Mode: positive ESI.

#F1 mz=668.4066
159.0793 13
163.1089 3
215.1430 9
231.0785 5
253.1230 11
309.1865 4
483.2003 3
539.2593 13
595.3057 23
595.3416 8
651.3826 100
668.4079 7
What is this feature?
Ranked ion formulas (unconfirmed): C32H59N3NaO10+ (score 0.16, explains 93%). Mass differences fit NH3 to 651.3826. It comes off at 327 s.

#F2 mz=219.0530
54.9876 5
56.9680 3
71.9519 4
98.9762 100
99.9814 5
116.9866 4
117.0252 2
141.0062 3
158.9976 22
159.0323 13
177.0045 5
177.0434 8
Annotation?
Reads as metal adduct ion. Estimated probability 0.60. It comes off at 336 s.

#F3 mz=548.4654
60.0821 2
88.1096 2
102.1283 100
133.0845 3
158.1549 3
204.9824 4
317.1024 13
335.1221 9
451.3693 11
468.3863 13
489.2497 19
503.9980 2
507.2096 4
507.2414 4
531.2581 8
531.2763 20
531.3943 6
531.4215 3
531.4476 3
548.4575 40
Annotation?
Ranked ion formulas (unconfirmed): C34H62NO4+ (score 0.08, explains 29%). Small ions: 102.1283 C6H16N+. It comes off at 335 s.

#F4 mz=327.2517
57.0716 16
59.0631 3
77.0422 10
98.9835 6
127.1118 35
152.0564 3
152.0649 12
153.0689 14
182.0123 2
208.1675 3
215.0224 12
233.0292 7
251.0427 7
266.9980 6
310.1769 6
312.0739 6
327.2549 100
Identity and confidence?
Ion formula probably C19H35O4+. May be an in-source fragment. It comes off at 328 s.

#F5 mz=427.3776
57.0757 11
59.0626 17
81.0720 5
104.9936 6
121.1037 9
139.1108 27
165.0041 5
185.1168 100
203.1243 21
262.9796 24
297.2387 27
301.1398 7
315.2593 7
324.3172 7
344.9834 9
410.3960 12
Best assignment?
Ion formula C26H51O4+; adduct and structure open. A better scan would help confirm this. It comes off at 334 s.

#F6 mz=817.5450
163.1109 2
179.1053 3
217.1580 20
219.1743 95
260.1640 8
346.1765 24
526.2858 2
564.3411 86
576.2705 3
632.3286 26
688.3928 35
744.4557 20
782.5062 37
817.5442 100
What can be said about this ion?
Likely formula C48H69N3O7 ([M+NH4]+, ion C48H73N4O7+). Class: Benzene and substituted derivatives. Estimated probability 0.74. It comes off at 322 s.
Structure candidates for C48H69N3O7 [M+NH4]+, most likely first: CC(C)(C)c1cc(Cn2c(=O)n(Cc3cc(C(C)(C)C)c(O)c(C(C)(C)C)c3)c(=O)n(C(O)c3cc(C(C)(C)C)c(O)c(C(C)(C)C)c3)c2=O)cc(C(C)(C)C)c1O (in silico) 0.12; CC(C)(C)c1cc(Cn2c(=O)n(Cc3cc(C(C)(C)C)c(O)c(C(C)(C)C)c3)c(=O)n(Cc3cc(C(C)(C)C)c(O)c(C(C)(C)CO)c3)c2=O)cc(C(C)(C)C)c1O (in silico) 0.04; other 0.84
Peak formulas, by exact mass: 817.5442 precursor; 782.5062 C48H68N3O6+ (loss of H2O + NH3); 744.4557 C44H62N3O7+ (loss of C4H11N); 688.3928 C40H54N3O7+ (loss of C8H19N); 564.3411 C33H46N3O5+; 346.1765 C18H24N3O4+; 260.1640 C16H22NO2+; 219.1743 C15H23O+; 217.1580 C15H21O+

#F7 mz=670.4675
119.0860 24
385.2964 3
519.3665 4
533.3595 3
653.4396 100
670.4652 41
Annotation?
Likely formula C40H60O7 ([M+NH4]+, ion C40H64NO7+). Estimated probability 0.79. It comes off at 325 s.
Structure candidates for C40H60O7 [M+NH4]+, most likely first: CCCCCCCCCCCCCCCCCC(=O)OCC(O)C1OC(c2ccc(C)cc2)OC2COC(c3ccc(C)cc3)OC21 0.30; CCCCCCCCCCCCCCCCCC(=O)OCC(O)C1OC(c2ccc(C)c(C)c2)OC2COC(c3ccccc3)OC21 (in silico) 0.03; CCCCCCCCCCCCCCCC(=O)OCC(O)C1OC(c2ccc(CC)cc2)OC2COC(c3ccc(CC)cc3)OC21 (in silico) 0.03; other 0.64
Peak formulas, by exact mass: 670.4652 precursor; 653.4396 C40H61O7+ (loss of NH3); 519.3665 C31H51O6+ (loss of C9H13NO); 119.0860 C9H11+

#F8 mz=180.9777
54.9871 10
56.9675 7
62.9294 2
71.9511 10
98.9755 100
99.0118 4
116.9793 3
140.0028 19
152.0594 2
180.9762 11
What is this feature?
Reads as inorganic or metal-containing ion. Estimated probability 0.80. It comes off at 333 s.

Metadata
Sample origin: Homo sapiens
Run details: material: vitreous body; clinical group: epiretinal membrane; method: positive mode
Project: Metabolomics Workbench ST000699 - GNPS - Human vitreous amino acid & lipid analysis
Keywords: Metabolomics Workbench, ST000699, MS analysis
